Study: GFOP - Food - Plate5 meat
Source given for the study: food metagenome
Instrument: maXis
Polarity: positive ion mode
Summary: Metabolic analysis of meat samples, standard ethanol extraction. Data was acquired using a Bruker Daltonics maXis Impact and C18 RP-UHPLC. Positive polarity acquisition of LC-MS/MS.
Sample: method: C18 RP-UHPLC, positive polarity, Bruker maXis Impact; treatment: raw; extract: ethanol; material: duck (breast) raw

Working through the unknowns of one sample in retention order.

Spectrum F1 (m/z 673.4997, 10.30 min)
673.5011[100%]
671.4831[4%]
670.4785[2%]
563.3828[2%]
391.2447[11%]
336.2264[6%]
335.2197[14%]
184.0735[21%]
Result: Tentative formulas, best first: C39H70NaO7+ 0.12. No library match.

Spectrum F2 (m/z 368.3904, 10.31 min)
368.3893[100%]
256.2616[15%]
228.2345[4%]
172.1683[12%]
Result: Composition C24H50NO+; not identified further. This scan alone may not settle the call.

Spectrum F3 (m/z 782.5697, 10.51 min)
782.5693[10%] <C44H81NO8P+ precursor>
780.5518[15%]
743.4685[1%]
722.4814[4%]
721.4772[9%]
645.4893[2%]
599.4958[1%]
598.4892[4%]
597.4846[8%] <C32H70O7P+>
576.5096[2%]
575.5028[5%] <C37H67O4+>
361.2726[1%]
186.0779[1%]
185.0766[7%]
184.0735[100%] <C5H15NO4P+>
146.9817[11%]
124.9989[1%]
86.0965[2%]
Result: Best ion formula, uncertain: C44H81NO8P+. Likely class: Glycerophospholipids. Estimated probability 0.70.

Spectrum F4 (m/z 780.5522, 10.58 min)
780.5533[100%] <C42H80NNaO8P+ precursor>
778.5368[2%]
777.5047[2%]
724.4966[2%]
723.4833[6%]
722.4815[30%]
721.4790[67%] <C39H71NaO8P+>
625.5244[1%]
599.4971[6%]
598.4893[27%]
597.4854[59%]
577.5054[3%]
576.5089[10%]
575.5036[31%] <C37H67O4+>
524.3136[2%]
478.3300[2%]
466.2498[2%]
465.2427[4%]
441.2377[2%]
386.2802[1%]
263.2338[1%]
239.2392[2%]
185.0774[8%]
184.0735[99%]
164.9929[5%] <C2H7NaO5P+>
147.9871[2%]
146.9815[76%] <C2H5NaO4P+>
86.0963[6%] <C5H12N+>
Result: Best ion formula, uncertain: C42H80NNaO8P+. Likely class: Glycerophospholipids. Estimated probability 0.62.

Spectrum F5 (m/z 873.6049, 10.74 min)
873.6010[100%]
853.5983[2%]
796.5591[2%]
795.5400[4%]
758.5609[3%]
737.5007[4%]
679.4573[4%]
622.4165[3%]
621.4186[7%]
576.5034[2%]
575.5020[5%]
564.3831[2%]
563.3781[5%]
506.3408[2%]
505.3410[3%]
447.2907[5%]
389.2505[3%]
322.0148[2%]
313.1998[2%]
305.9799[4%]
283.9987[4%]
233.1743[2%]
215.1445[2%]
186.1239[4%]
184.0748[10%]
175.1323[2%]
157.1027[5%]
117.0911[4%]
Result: Losses from the precursor: HF to 853.5983. Small ions: 117.0911 C6H13O2+. Formula: undetermined. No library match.

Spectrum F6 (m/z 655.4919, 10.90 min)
655.4907[100%] <C39H68NaO6+ precursor>
374.2398[4%]
373.2357[17%] <C21H34NaO4+>
339.3007[5%]
317.2100[28%] <C20H29O3+>
Result: Best ion formula, uncertain: C39H68NaO6+.

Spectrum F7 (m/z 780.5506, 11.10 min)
780.5517[100%]
779.0322[2%]
778.5451[3%]
723.4905[8%] <C39H73NaO8P+>
722.4805[31%]
721.4807[62%]
627.5224[1%]
599.5023[3%]
599.4659[2%]
598.4902[27%]
597.4866[54%]
577.5089[2%]
576.5087[12%]
575.5048[27%] <C37H67O4+>
575.4190[2%]
502.3294[1%]
465.2362[4%] <C23H39NaO6P+>
239.2362[2%]
184.0729[22%]
164.9959[4%]
147.9858[2%]
146.9815[68%] <C2H5NaO4P+>
86.0965[6%] <C5H12N+>
Result: A weak lead: PC 34:2, C42H80NO8P, [M+Na]+. Estimated probability 0.61.

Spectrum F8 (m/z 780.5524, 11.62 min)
780.5508[100%] <C42H80NNaO8P+ precursor>
778.6094[3%]
723.4905[7%] <C39H73NaO8P+>
722.4828[34%] <C39H72NaO8P+•>
721.4786[58%] <C39H71NaO8P+>
639.4991[4%] <C41H67O5+>
599.5004[5%] <C37H68NaO4+>
598.4917[20%]
597.4861[58%]
577.5126[3%]
576.5073[13%]
575.5051[39%] <C37H67O4+>
524.3129[3%]
502.3303[2%]
465.2355[7%]
441.2310[3%]
263.2419[3%]
184.0739[14%]
164.9919[5%] <C2H7NaO5P+>
148.9867[3%]
146.9818[76%] <C2H5NaO4P+>
86.0955[5%] <C5H12N+>
Result: A weak lead: PC 34:2, C42H80NO8P, [M+Na]+. Estimated probability 0.61.

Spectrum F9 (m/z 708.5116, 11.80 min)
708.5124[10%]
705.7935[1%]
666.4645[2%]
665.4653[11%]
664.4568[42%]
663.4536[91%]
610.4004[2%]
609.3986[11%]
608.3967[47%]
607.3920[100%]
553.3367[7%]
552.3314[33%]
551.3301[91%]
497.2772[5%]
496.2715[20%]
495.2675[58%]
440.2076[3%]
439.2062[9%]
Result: Losses from the precursor: C2H7N to 663.4536. Tentative formulas, best first: C44H71NO4P+ 0.11. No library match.

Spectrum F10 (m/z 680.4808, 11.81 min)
666.4615[2%]
665.4597[9%]
664.4584[34%]
663.4541[69%] <C42H64O4P+>
609.3981[9%]
608.3949[39%]
607.3906[100%] <C38H56O4P+>
554.3359[1%]
553.3355[8%]
552.3322[41%]
551.3293[88%] <C34H48O4P+>
497.2714[5%]
496.2683[24%]
495.2668[78%] <C30H40O4P+>
440.2069[5%]
439.2053[12%]
383.1425[2%]
363.1770[2%]
Result: [M+NH4]+ of C42H63O4P, probably Tris(2,4-di-tert-butylphenyl)phosphate, CC(C)(C)c1ccc(OP(=O)(Oc2ccc(C(C)(C)C)cc2C(C)(C)C)Oc2ccc(C(C)(C)C)cc2C(C)(C)C)c(C(C)(C)C)c1. Likely class: Organic phosphoric acids and derivatives. Estimated probability 0.80.
Possible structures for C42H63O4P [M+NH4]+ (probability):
Tris(2,4-di-tert-butylphenyl)phosphate, CC(C)(C)c1ccc(OP(=O)(Oc2ccc(C(C)(C)C)cc2C(C)(C)C)Oc2ccc(C(C)(C)C)cc2C(C)(C)C)c(C(C)(C)C)c1 (0.80)
not listed (0.20)

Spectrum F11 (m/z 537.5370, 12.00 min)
537.5341[5%] <C34H69N2O2+ precursor>
535.3219[3%]
534.5675[1%]
300.3064[4%]
299.3066[19%] <C18H39N2O+>
284.2809[3%]
283.2832[23%]
282.2801[100%] <C18H36NO+>
281.2965[12%]
95.0861[2%]
Result: [M+H]+ of C34H68N2O2; a weak lead is N-[2-(hexadecanoylamino)ethyl]hexadecanamide, CCCCCCCCCCCCCCCC(=O)NCCNC(=O)CCCCCCCCCCCCCCC or something close to it. Likely class: Fatty Acyls. Estimated probability 0.68.
Possible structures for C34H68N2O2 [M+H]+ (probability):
N-[2-(hexadecanoylamino)ethyl]hexadecanamide, CCCCCCCCCCCCCCCC(=O)NCCNC(=O)CCCCCCCCCCCCCCC (0.68)
not listed (0.32)

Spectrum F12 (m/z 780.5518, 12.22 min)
780.5522[100%] <C42H80NNaO8P+ precursor>
722.4835[24%]
721.4800[72%] <C39H71NaO8P+>
599.4976[4%]
598.4909[27%]
597.4849[63%]
597.3922[4%] <C33H58O7P+>
577.5144[4%] <C35H70NaO4+>
576.5072[12%]
575.5035[21%] <C37H67O4+>
465.2377[7%] <C23H39NaO6P+>
184.0713[17%]
164.9931[4%]
146.9818[98%] <C2H5NaO4P+>
Result: A weak lead: PC 34:2, C42H80NO8P, [M+Na]+. Estimated probability 0.61.

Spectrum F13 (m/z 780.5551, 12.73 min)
780.5505[100%] <C42H80NNaO8P+ precursor>
726.1640[4%]
725.8453[5%]
725.4977[11%]
723.4838[7%]
722.4782[31%]
721.4764[69%] <C39H71NaO8P+>
643.5272[14%]
599.4864[8%]
598.4911[26%] <C33H70NNaO4P+>
597.4834[69%]
577.5151[6%] <C35H70NaO4+>
576.5060[13%]
575.5075[32%] <C40H65NO+•>
465.2352[7%]
184.0730[12%]
146.9819[94%] <C2H5NaO4P+>
86.0979[5%]
Result: A weak lead: PC 34:2, C42H80NO8P, [M+Na]+. Estimated probability 0.60.

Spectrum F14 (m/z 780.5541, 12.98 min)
780.5540[96%] <C42H80NNaO8P+ precursor>
723.4702[5%]
722.4806[29%]
721.4804[65%] <C39H71NaO8P+>
599.4854[4%]
598.4886[34%]
597.4872[62%]
576.5051[16%]
575.5054[35%]
465.2433[5%]
184.0755[26%] <C12H10NO+>
164.9923[11%] <C2H7NaO5P+>
147.9855[4%]
146.9821[100%] <C2H5NaO4P+>
86.0957[4%]
Result: A weak lead: PC 34:2, C42H80NO8P, [M+Na]+. Estimated probability 0.61.

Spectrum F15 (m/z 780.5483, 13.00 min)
780.5515[100%] <C42H80NNaO8P+ precursor>
723.4802[8%]
722.4872[24%] <C39H72NaO8P+•>
721.4775[60%] <C39H71NaO8P+>
599.4960[5%]
598.4901[25%]
597.4835[61%]
577.5031[4%]
576.5017[10%]
575.5048[33%] <C37H67O4+>
465.2492[3%]
184.0735[14%]
164.9901[3%]
147.9837[5%]
146.9813[86%] <C2H5NaO4P+>
86.0966[6%] <C5H12N+>
Result: A weak lead: PC 34:2, C42H80NO8P, [M+Na]+. Estimated probability 0.61.
